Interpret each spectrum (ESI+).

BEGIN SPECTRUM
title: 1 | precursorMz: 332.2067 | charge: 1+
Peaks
- 89.060;35
- 95.086;56 [C7H11+]
- 97.065;130 [C6H9O+]
- 99.081;114 [C6H11O+]
- 101.060;189 [C5H9O2+]
- 109.065;46 [C7H9O+]
- 111.044;70 [C6H7O2+]
- 111.081;42 [C7H11O+]
- 113.060;56 [C6H9O2+]
- 123.081;354
- 125.097;36
- 139.076;73 [C8H11O2+]
- 141.091;999 [C8H13O2+]
- 145.101;44 [C11H13+]
- 151.076;42 [C9H11O2+]
- 153.055;60 [C8H9O3+]
- 153.091;51 [C9H13O2+]
- 165.091;44 [C10H13O2+]
- 167.107;82 [C10H15O2+]
- 169.086;50 [C9H13O3+]
- 191.107;51
- 193.086;40
- 195.102;43
- 209.117;157
- 251.128;124 [C14H19O4+ (loss of C2H11NO2)]
- 269.139;57 [C14H21O5+ (loss of C2H9NO)]
- 279.123;53
- 297.132;86
END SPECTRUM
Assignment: Ion C16H30NO6+, likely [M+NH4]+ of C16H26O6; structure open. Retention 4.5 min.

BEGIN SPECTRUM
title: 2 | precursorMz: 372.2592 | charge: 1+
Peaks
- 87.045;33
- 89.060;987 [C4H9O2+]
- 117.091;999 [C6H13O2+ (*CCOCCOCC)]
- 133.086;616 [C6H13O3+]
- 161.117;254 [C8H17O3+ (*CCOCCOCCOCC)]
- 177.112;152 [C8H17O4+]
- 221.138;20
- 267.181;23
- 311.206;28
- 355.233;339 [C16H35O8+ (loss of NH3)]
END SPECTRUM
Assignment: [M+NH4]+ of C16H34O8, probably CCOCCOCCOCCOCCOCCOCCOCCO. Retention 4.5 min.
Ranked candidates for C16H34O8 [M+NH4]+: CCOCCOCCOCCOCCOCCOCCOCCO (0.71) | none of these (0.29)

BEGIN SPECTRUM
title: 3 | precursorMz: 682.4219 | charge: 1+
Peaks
- 87.045;185 [C4H7O2+]
- 89.060;999 [C4H9O2+]
- 99.044;25
- 101.060;117 [C5H9O2+]
- 131.070;70 [C6H11O3+]
- 133.086;835 [C6H13O3+]
- 145.086;83 [C7H13O3+]
- 171.102;20
- 175.097;28
- 177.112;186 [C8H17O4+]
- 189.111;23
- 195.123;23
- 215.128;38
- 221.139;47 [C10H21O5+]
- 239.150;36
- 283.176;28
- 665.396;37
END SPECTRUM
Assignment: Ion C29H64NO16+, likely [M+NH4]+ of C29H60O16; structure open. Retention 4.5 min.
Ranked candidates for C29H60O16 [M+NH4]+: OCCOCCOCCOCCOCCOCCOCCOCC(O)COCCOCCOCCOCCOCCOCCO (in silico) (0.09) | COC(O)COCCOCCOCCOCCOCCOCCOCCOCCOCCOCCOCCOCCOCCO (0.05) | OCCOCCOCCOCCOCCOCCOCC(O)CC(O)COCCOCCOCCOCCOCCOCCO (in silico) (0.03) | none of these (0.83)

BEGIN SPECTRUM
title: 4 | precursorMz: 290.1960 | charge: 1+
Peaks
- 97.065;216 [C6H9O+]
- 99.081;320 [C6H11O+]
- 101.060;999 [C5H9O2+]
- 109.065;199 [C7H9O+]
- 111.045;120 [C6H7O2+]
- 111.081;180 [C7H11O+]
- 113.060;136 [C6H9O2+]
- 123.081;413
- 125.060;85 [C7H9O2+]
- 129.055;134 [C6H9O3+]
- 137.060;178 [C8H9O2+]
- 139.076;100 [C8H11O2+]
- 143.070;85 [C7H11O3+]
- 147.065;510 [C6H11O4+]
- 149.096;129 [C10H13O+]
- 153.091;349 [C9H13O2+]
- 153.128;191 [C10H17O+]
- 169.086;193
- 177.091;171 [C11H13O2+]
- 179.070;104
- 191.107;151 [C12H15O2+ (loss of C2H13NO3)]
- 195.101;237 [C11H15O3+ (loss of C3H13NO2)]
- 197.081;383
- 209.117;129 [C12H17O3+ (loss of C2H11NO2)]
- 219.102;233
- 227.128;147 [C12H19O4+ (loss of C2H9NO)]
- 237.113;326
- 255.123;650
END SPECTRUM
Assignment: Ion C14H28NO5+, likely [M+NH4]+ of C14H24O5; structure open. Retention 4.6 min.

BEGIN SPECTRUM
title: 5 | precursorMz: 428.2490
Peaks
- 87.045;540 [C4H7O2+]
- 89.060;696 [C4H9O2+]
- 103.039;999 [C4H7O3+]
- 103.076;52 [C5H11O2+]
- 107.071;32
- 117.091;30
- 121.086;34
- 131.070;198 [C6H11O3+]
- 133.086;572 [C6H13O3+]
- 140.068;21
- 147.065;136 [C6H11O4+]
- 163.097;51 [C7H15O4+]
- 171.101;27
- 175.097;118 [C8H15O4+]
- 177.113;77 [C8H17O4+]
- 191.092;81 [C8H15O5+]
- 207.123;40
- 217.107;171 [C10H17O5+]
- 235.117;58
- 239.151;22
- 383.224;27
- 411.220;65
- 428.249;302 [C18H38NO10+ precursor]
END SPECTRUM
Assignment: Ion C18H38NO10+, likely [M+NH4]+ of C18H34O10; structure open. Retention 4.6 min.
Ranked candidates for C18H34O10 [M+NH4]+: O=C1COCCOCCOCCOCCOCCOCCOCCOCCO1 (in silico) (0.19) | none of these (0.81)

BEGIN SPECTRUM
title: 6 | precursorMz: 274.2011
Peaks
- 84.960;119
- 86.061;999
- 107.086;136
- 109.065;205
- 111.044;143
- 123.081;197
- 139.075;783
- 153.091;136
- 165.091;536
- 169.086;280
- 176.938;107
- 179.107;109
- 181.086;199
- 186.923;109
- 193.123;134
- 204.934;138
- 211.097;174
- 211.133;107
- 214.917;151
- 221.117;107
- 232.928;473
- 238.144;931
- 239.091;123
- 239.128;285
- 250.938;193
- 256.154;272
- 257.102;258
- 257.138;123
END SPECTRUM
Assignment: Tentative composition C14H28NO4+. Retention 4.6 min.

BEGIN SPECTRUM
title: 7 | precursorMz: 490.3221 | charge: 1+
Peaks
- 87.045;320 [C4H7O2+]
- 89.060;999 [C4H9O2+]
- 103.039;24
- 103.076;987 [C5H11O2+ (*CCOCCOC)]
- 117.091;43 [C6H13O2+]
- 131.070;89 [C6H11O3+]
- 133.086;688 [C6H13O3+]
- 147.102;366 [C7H15O3+ (*CCOCCOCCOC)]
- 175.096;61 [C8H15O4+]
- 177.112;183 [C8H17O4+]
- 184.074;30
- 221.139;38
- 473.297;132 [C21H45O11+ (loss of NH3)]
- 490.322;32 [C21H48NO11+ precursor]
END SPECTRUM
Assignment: [M+NH4]+ of C21H44O11, probably COCCOCCOCCOCCOCCOCCOCCOCCOCCOCCO. Class: Organooxygen compounds. Retention 4.7 min.
Ranked candidates for C21H44O11 [M+NH4]+: COCCOCCOCCOCCOCCOCCOCCOCCOCCOCCO (0.75) | none of these (0.25)

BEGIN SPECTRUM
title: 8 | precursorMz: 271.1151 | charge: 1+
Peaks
- 93.070;85 [C7H9+]
- 95.050;61 [C6H7O+]
- 95.086;135 [C7H11+]
- 97.065;539 [C6H9O+]
- 107.086;85 [C8H11+]
- 109.065;80 [C7H9O+]
- 109.102;113 [C8H13+]
- 111.081;116 [C7H11O+]
- 113.060;135 [C6H9O2+]
- 123.042;156 [C5H8NaO2+]
- 123.081;173
- 123.117;56 [C9H15+]
- 125.021;114 [C4H6NaO3+]
- 133.101;105 [C10H13+]
- 135.081;100 [C9H11O+]
- 137.058;185 [C6H10NaO2+]
- 139.075;75 [C8H11O2+]
- 147.117;62
- 151.112;127 [C10H15O+]
- 153.092;107 [C9H13O2+]
- 165.091;50 [C10H13O2+]
- 175.112;100
- 193.122;163
- 195.102;62 [C11H15O3+ (loss of H5NaO3)]
- 197.079;670 [C8H14NaO4+ (loss of C3H6O2)]
- 235.133;52
- 253.143;52
- 271.116;999 [C11H20NaO6+ precursor]
END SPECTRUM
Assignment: Ion C11H20NaO6+, likely [M+Na]+ of C11H20O6; structure open. This scan alone may not settle the call. Retention 4.7 min.

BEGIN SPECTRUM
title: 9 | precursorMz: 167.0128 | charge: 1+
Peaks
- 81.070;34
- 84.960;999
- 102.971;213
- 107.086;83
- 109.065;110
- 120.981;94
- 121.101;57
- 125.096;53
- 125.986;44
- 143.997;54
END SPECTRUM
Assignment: Probably not a sample metabolite as such: calcium adduct ion, CaC5H7N2O2+. Retention 4.7 min.

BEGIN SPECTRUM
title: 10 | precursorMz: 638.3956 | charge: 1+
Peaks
- 87.045;999 [C4H7O2+]
- 89.060;960 [C4H9O2+]
- 103.039;26
- 103.076;119 [C5H11O2+]
- 113.060;40
- 121.086;38
- 131.070;313 [C6H11O3+]
- 133.086;666 [C6H13O3+]
- 147.102;31
- 165.112;23
- 175.096;229 [C8H15O4+]
- 177.112;188 [C8H17O4+]
- 207.124;52 [C9H19O5+]
- 219.123;34
- 221.139;35
- 251.148;26
- 283.176;52 [C12H27O7+]
- 295.178;22
- 327.203;72 [C14H31O8+]
- 339.201;23
- 371.228;72 [C16H35O9+]
- 415.255;23
END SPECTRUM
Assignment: Ion C27H60NO15+, likely [M+NH4]+ of C27H56O15; structure open. Retention 4.7 min.

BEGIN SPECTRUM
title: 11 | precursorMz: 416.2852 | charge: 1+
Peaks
- 87.045;60 [C4H7O2+]
- 89.060;999 [C4H9O2+]
- 117.091;949 [C6H13O2+ (*CCOCCOCC)]
- 133.086;618 [C6H13O3+]
- 161.117;232 [C8H17O3+ (*CCOCCOCCOCC)]
- 177.112;151 [C8H17O4+]
- 221.139;30
- 311.206;21
- 355.233;20
- 399.259;208 [C18H39O9+ (loss of NH3)]
END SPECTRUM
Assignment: [M+NH4]+ of C18H38O9, probably 3,6,9,12,15,18,21,24-octaoxahexacosan-1-ol, CCOCCOCCOCCOCCOCCOCCOCCOCCO. Retention 4.7 min.
Ranked candidates for C18H38O9 [M+NH4]+: 3,6,9,12,15,18,21,24-octaoxahexacosan-1-ol, CCOCCOCCOCCOCCOCCOCCOCCOCCO (0.72) | none of these (0.28)

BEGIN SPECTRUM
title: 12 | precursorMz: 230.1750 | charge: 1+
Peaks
- 81.071;57 [C6H9+]
- 93.070;79 [C7H9+]
- 95.086;78 [C7H11+]
- 97.065;105 [C6H9O+]
- 99.045;207 [C5H7O2+]
- 101.060;185 [C5H9O2+]
- 102.063;181
- 107.086;345 [C8H11+]
- 109.065;627 [C7H9O+]
- 109.101;289 [C8H13+]
- 111.044;74 [C6H7O2+]
- 111.081;999 [C7H11O+]
- 113.060;86 [C6H9O2+]
- 121.101;225 [C9H13+]
- 125.096;773 [C8H13O+]
- 135.081;91 [C9H11O+ (loss of C3H13NO2)]
- 137.060;107
- 149.096;180 [C10H13O+ (loss of C2H11NO2)]
- 151.112;159 [C10H15O+ (loss of C2H9NO2)]
- 153.055;151
- 153.091;337 [C9H13O2+ (loss of C3H11NO)]
- 155.070;338
- 167.107;857 [C10H15O2+ (loss of C2H9NO)]
- 177.091;102
- 185.118;269 [C10H17O3+ (loss of C2H7N)]
- 195.102;528
- 213.112;529
- 230.175;103 [C12H24NO3+ precursor]
END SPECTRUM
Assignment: Tentative composition C12H24NO3+. Retention 4.8 min.

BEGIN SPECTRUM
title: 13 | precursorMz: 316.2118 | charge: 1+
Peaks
- 88.076;228
- 97.065;264 [C6H9O+]
- 99.044;149 [C5H7O2+]
- 101.060;131 [C5H9O2+]
- 106.087;267
- 107.086;184 [C8H11+]
- 109.065;192 [C7H9O+]
- 111.044;172 [C6H7O2+]
- 123.081;141
- 126.092;137
- 135.081;206 [C9H11O+]
- 153.091;226 [C9H13O2+]
- 163.076;151 [C10H11O2+]
- 175.112;227
- 177.091;198
- 193.123;189
- 195.102;999
- 203.108;128
- 207.138;133 [C13H19O2+]
- 217.122;161 [C14H17O2+ (loss of C2H13NO3)]
- 221.118;145 [C13H17O3+ (loss of C3H13NO2)]
- 235.134;261 [C14H19O3+ (loss of C2H11NO2)]
- 253.144;431 [C14H21O4+ (loss of C2H9NO)]
- 263.127;365
- 281.138;356
- 298.201;141 [C16H28NO4+ (loss of H2O)]
- 298.238;204
- 316.214;168 [C16H30NO5+ precursor]
END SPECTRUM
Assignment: Tentative composition C16H30NO5+. The call may need more than this one scan. Retention 4.8 min.

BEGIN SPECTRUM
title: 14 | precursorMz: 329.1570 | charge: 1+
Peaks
- 80.024;38
- 95.047;52 [C4H8NaO+]
- 95.086;24 [C7H11+]
- 97.065;65 [C6H9O+]
- 111.081;18
- 121.063;23 [C6H10NaO+]
- 123.042;210 [C5H8NaO2+]
- 123.081;17
- 125.021;49 [C4H6NaO3+]
- 135.081;19
- 137.057;205 [C6H10NaO2+]
- 137.096;32 [C9H13O+]
- 138.065;62
- 139.075;58 [C8H11O2+]
- 165.053;43 [C7H10NaO3+]
- 175.112;64 [C12H15O+]
- 179.107;49 [C11H15O2+]
- 181.083;125 [C8H14NaO3+]
- 183.063;228 [C7H12NaO4+]
- 193.122;20
- 197.078;107 [C8H14NaO4+]
- 223.094;17
- 226.180;19
- 237.110;21
- 239.089;35 [C10H16NaO5+ (loss of C4H10O2)]
- 255.120;567 [C11H20NaO5+ (loss of C3H6O2)]
- 269.135;19
- 329.157;999 [C14H26NaO7+ precursor]
END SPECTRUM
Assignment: Ion C14H26NaO7+, likely [M+Na]+ of C14H26O7; structure open. Retention 4.8 min.

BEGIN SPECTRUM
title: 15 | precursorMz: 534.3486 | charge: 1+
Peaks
- 87.045;224 [C4H7O2+]
- 89.060;999 [C4H9O2+]
- 103.076;955 [C5H11O2+ (*CCOCCOC)]
- 117.091;41 [C6H13O2+]
- 131.070;49 [C6H11O3+]
- 133.086;614 [C6H13O3+]
- 147.102;321 [C7H15O3+ (*CCOCCOCCOC)]
- 175.096;51 [C8H15O4+]
- 177.112;147 [C8H17O4+]
- 221.140;20
- 262.923;21
- 517.322;97 [C23H49O12+ (loss of NH3)]
- 534.349;32 [C23H52NO12+ precursor]
END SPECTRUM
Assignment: [M+NH4]+ of C23H48O12, probably COCCOCCOCCOCCOCCOCCOCCOCCOCCOCCOCCO. Class: Organooxygen compounds. Retention 4.8 min.
Ranked candidates for C23H48O12 [M+NH4]+: COCCOCCOCCOCCOCCOCCOCCOCCOCCOCCOCCO (0.77) | none of these (0.23)

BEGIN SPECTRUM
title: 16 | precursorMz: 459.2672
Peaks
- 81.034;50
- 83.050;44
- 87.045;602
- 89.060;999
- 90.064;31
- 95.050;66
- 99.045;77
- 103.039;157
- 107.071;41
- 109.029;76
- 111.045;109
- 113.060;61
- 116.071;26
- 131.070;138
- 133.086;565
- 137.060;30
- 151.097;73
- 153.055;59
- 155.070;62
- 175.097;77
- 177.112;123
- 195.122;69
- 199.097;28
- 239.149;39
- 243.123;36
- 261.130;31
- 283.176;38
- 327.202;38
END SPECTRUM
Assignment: Small ions: 155.070 C8H11O3+, 153.055 C8H9O3+, 133.086 C6H13O3+, 131.070 C6H11O3+, 113.060 C6H9O2+, 111.045 C6H7O2+, 109.029 C6H5O2+, 103.039 C4H7O3+, 99.045 C5H7O2+, 95.050 C6H7O+, 89.060 C4H9O2+, 87.045 C4H7O2+, 81.034 C5H5O+. Often a marker: 133.086 (polyethylene glycol unit), 89.060 (polyethylene glycol unit); isomers are possible. No confident formula. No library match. Retention 4.8 min.

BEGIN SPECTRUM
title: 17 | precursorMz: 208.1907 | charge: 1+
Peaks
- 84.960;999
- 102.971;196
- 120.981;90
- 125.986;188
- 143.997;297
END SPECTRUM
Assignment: Tentative composition C10H26NO3+. The call may need more than this one scan. Some main peaks are unassigned, so the spectrum may be mixed. Retention 4.9 min.

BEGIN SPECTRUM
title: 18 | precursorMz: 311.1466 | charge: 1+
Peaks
- 95.049;21 [C6H7O+]
- 95.086;20 [C7H11+]
- 97.065;154 [C6H9O+]
- 99.044;17 [C5H7O2+]
- 101.060;24 [C5H9O2+]
- 107.086;19 [C8H11+]
- 111.081;22 [C7H11O+]
- 113.060;22 [C6H9O2+]
- 119.086;18 [C9H11+]
- 121.063;21 [C6H10NaO+]
- 123.042;67 [C5H8NaO2+]
- 123.081;36
- 135.081;26 [C9H11O+]
- 137.096;22 [C9H13O+]
- 139.075;47 [C8H11O2+]
- 175.112;35 [C12H15O+]
- 179.107;22 [C11H15O2+]
- 181.084;79 [C8H14NaO3+]
- 193.084;87 [C9H14NaO3+]
- 193.122;35 [C12H17O2+]
- 223.094;19 [C10H16NaO4+ (loss of C4H8O2)]
- 235.134;17 [C14H19O3+ (loss of H5NaO3)]
- 237.110;25 [C11H18NaO4+ (loss of C3H6O2)]
- 251.126;184 [C12H20NaO4+ (loss of C2H4O2)]
- 253.106;37 [C11H18NaO5+ (loss of C3H6O)]
- 253.140;44
- 293.137;30 [C14H22NaO5+ (loss of H2O)]
- 311.147;999 [C14H24NaO6+ precursor]
END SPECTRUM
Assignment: Ion C14H24NaO6+, likely [M+Na]+ of C14H24O6; structure open. Retention 4.9 min.

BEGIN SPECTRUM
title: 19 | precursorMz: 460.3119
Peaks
- 87.045;105 [C4H7O2+]
- 89.060;999 [C4H9O2+]
- 117.091;892 [C6H13O2+ (*CCOCCOCC)]
- 131.071;35
- 133.086;612 [C6H13O3+]
- 161.117;208 [C8H17O3+ (*CCOCCOCCOCC)]
- 177.112;152 [C8H17O4+]
- 221.138;30
- 283.175;20
- 443.286;166 [C20H43O10+ (loss of NH3)]
- 460.308;22 [C20H46NO10+ precursor]
END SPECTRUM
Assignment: [M+NH4]+ of C20H42O10, probably PEG-10EO, CCOCCOCCOCCOCCOCCOCCOCCOCCOCCO. Retention 4.9 min.
Ranked candidates for C20H42O10 [M+NH4]+: PEG-10EO, CCOCCOCCOCCOCCOCCOCCOCCOCCOCCO (0.73) | none of these (0.27)

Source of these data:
Acquired on: Q Exactive
Study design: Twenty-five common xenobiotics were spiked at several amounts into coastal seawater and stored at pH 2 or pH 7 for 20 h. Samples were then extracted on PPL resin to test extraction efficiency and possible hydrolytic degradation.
Run type: blank
Project: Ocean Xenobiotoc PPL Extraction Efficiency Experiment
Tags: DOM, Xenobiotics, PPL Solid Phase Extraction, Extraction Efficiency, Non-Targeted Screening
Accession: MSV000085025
